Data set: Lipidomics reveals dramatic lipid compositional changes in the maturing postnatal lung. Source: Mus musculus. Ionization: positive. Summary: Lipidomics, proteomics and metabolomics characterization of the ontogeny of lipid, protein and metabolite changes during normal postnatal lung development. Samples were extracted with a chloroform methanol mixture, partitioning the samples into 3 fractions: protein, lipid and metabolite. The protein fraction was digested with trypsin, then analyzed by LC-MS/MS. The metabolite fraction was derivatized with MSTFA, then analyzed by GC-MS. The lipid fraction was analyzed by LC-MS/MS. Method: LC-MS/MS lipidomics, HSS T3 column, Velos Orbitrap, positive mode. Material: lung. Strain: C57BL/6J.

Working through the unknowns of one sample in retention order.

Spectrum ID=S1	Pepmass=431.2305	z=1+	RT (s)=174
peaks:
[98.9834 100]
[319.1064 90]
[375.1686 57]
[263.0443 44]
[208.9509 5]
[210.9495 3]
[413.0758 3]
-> Precursor loses C4H8 to 375.1686. Tentative formulas, best first: C25H36O4P+ (score 0.54, explains 64%). Top candidate: [M+H]+ of C25H35O4P. Assuming C25H36O4P+: assigned ions: 375.1686 C21H28O4P+, 319.1064 C17H20O4P+, 263.0443 C13H12O4P+, 98.9834 H4O4P+.

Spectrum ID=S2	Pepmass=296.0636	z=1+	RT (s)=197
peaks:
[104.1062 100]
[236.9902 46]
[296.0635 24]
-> Ion formula probably C8H20KNO6P+. Estimated probability 0.51.
Annotated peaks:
  m/z 104.1062 C5H14NO+ loss of C3H6KO5P
  m/z 236.9902 C5H11KO6P+ loss of C3H9N
  m/z 296.0635 precursor
Ranked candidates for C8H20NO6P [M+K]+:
  48% Glycero-3-phosphocholine, C[N+](C)(C)CCOP(=O)([O-])OCC(O)CO
  52% something else

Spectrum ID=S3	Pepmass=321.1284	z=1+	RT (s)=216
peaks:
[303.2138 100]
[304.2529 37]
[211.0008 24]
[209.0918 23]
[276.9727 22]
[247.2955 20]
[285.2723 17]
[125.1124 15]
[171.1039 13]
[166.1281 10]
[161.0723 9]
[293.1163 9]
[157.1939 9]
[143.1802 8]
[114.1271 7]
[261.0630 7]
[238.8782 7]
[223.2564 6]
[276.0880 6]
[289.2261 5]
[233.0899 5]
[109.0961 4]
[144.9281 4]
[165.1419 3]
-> Small ions: 114.1271 C7H16N+.

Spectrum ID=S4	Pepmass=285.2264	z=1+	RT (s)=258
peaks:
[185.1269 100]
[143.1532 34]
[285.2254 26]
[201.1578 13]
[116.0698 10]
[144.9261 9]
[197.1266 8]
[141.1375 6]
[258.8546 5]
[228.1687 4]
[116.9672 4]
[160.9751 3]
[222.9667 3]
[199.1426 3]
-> Small ions: 143.1532 C8H19N2+, 141.1375 C8H17N2+, 116.0698 C5H10NO2+. Tentative formulas, best first: C14H29N4O2+ (score 0.08, explains 71%).

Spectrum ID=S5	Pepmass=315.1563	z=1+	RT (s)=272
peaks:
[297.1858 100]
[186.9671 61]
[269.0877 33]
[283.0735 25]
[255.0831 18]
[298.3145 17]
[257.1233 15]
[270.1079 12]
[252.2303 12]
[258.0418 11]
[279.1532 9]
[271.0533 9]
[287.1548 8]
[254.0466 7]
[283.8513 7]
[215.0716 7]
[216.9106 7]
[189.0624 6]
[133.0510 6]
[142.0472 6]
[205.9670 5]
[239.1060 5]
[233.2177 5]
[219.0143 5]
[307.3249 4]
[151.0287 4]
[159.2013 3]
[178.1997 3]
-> The ion is C19H23O4+. A better scan would help confirm this. Much of the strong signal is not assigned to this ion.

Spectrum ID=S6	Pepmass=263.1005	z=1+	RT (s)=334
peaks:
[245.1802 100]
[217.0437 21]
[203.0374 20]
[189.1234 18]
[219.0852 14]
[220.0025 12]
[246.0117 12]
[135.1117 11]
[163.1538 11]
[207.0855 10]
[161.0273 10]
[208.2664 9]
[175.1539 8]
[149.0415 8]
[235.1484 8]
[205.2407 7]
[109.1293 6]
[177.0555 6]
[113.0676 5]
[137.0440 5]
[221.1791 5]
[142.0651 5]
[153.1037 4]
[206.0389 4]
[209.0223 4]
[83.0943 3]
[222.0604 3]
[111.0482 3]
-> Small ions: 135.1117 C5H15N2O2+.

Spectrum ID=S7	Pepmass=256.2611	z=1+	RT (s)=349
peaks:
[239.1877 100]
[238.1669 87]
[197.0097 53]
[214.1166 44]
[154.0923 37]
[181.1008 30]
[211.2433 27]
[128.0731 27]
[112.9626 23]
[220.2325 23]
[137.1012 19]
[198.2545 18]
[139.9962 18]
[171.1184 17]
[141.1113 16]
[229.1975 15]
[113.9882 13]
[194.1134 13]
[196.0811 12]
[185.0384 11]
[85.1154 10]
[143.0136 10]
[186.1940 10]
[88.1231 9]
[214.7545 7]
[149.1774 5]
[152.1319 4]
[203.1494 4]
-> Ion formula probably C16H34NO+. Much of the strong signal is not assigned to this ion.

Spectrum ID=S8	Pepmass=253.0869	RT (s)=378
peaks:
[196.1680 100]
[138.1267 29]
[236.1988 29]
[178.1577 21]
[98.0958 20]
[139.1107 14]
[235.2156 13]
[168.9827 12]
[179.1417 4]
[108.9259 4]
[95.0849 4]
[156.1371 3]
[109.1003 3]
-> Small ions: 139.1107 C9H15O+.

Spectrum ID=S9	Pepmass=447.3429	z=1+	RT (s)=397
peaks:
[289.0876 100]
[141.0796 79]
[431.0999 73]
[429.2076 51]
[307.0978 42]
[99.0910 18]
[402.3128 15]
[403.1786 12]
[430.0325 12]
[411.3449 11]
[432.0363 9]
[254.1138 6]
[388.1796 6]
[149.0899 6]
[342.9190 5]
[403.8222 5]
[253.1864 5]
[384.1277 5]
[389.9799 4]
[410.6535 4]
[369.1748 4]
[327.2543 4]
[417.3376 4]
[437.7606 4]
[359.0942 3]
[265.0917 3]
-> Ion formula probably C28H47O4+. A better scan would help confirm this. Much of the strong signal is not assigned to this ion.

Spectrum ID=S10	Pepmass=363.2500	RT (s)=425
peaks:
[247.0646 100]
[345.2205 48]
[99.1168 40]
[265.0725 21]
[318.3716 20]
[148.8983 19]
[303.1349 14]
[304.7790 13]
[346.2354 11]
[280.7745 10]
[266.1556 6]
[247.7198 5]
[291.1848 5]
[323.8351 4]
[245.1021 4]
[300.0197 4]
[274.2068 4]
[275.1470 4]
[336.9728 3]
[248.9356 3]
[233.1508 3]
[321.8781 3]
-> Ion formula probably C22H35O4+. Much of the strong signal is not assigned to this ion.

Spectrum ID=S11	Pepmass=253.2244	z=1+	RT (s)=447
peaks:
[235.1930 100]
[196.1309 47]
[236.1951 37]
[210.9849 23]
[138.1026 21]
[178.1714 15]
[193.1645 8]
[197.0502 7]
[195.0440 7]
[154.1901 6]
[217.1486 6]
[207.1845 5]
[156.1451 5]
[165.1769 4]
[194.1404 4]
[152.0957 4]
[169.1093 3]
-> The ion is C15H29N2O+. A better scan would help confirm this.

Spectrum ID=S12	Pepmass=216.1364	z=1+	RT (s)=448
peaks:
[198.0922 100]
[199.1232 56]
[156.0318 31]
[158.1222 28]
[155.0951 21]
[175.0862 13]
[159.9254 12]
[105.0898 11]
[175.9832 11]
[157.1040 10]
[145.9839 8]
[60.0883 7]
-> Ion formula probably C14H18NO+. A better scan would help confirm this. Much of the strong signal is not assigned to this ion.

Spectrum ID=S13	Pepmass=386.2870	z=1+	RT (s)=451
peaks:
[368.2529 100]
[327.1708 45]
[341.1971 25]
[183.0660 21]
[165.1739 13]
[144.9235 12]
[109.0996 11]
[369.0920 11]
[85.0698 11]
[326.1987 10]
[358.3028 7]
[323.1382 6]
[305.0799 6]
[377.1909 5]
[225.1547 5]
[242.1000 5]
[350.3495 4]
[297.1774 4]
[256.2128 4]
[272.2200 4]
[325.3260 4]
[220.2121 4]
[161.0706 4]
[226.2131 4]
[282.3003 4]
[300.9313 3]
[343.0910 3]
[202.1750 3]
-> Ion formula probably C21H40NO5+.

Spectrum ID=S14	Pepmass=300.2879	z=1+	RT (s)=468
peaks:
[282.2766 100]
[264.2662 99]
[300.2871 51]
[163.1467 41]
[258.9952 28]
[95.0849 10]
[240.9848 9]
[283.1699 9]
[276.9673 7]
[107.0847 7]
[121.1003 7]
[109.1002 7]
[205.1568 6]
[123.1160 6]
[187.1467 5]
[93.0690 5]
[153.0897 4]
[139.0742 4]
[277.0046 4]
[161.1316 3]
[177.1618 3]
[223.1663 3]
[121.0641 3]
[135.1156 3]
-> Tentative formulas, best first: C18H38NO2+ (score 0.75, explains 68%). Top candidate: [M+H]+ of C18H37NO2. Assuming C18H38NO2+: fragment formulas: 282.2766 C18H36NO+, 264.2662 C18H34N+, 163.1467 C12H19+, 123.1160 C9H15+, 121.1003 C9H13+, 109.1002 C8H13+, 107.0847 C8H11+, 95.0849 C7H11+, 93.0690 C7H9+. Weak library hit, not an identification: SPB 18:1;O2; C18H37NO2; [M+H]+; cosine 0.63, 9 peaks.

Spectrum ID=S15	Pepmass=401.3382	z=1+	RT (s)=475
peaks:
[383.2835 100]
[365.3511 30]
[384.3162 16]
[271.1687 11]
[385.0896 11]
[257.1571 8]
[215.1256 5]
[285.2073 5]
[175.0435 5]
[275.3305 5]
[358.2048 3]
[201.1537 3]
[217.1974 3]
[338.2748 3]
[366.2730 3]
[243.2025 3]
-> Ion formula probably C27H45O2+. A better scan would help confirm this. Much of the strong signal is not assigned to this ion.

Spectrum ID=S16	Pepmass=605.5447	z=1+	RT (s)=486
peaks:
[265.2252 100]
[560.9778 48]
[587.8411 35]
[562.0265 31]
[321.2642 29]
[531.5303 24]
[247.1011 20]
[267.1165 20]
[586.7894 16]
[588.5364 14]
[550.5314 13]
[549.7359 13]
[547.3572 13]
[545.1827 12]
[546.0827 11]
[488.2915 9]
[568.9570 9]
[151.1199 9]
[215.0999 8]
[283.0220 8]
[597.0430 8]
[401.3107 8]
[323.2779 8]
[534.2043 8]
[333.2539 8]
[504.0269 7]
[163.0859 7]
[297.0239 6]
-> The ion is C39H73O4+. A better scan would help confirm this.

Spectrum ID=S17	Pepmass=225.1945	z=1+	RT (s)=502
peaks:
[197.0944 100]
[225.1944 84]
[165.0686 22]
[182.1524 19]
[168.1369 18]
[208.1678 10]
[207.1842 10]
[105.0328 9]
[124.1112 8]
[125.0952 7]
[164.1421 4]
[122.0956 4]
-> Precursor loses NH3 to 208.1678. Small ions: 168.1369 C10H18NO+, 125.0952 C8H13O+, 124.1112 C8H14N+.

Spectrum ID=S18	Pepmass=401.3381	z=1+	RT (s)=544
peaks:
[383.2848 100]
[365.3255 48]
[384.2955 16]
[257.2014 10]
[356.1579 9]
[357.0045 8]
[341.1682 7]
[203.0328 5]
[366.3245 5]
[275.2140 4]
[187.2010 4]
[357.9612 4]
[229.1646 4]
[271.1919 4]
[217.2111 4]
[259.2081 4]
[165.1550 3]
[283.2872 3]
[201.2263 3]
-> The ion is C27H45O2+. A better scan would help confirm this. Much of the strong signal is not assigned to this ion.

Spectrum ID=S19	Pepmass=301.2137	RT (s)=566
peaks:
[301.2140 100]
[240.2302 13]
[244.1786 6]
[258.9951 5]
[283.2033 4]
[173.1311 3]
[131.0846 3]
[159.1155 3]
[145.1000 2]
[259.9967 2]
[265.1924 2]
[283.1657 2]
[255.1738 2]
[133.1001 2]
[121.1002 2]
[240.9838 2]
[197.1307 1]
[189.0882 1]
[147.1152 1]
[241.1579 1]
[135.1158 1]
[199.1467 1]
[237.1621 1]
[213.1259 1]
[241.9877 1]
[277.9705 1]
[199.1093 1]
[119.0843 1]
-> Ion formula probably C20H29O2+.
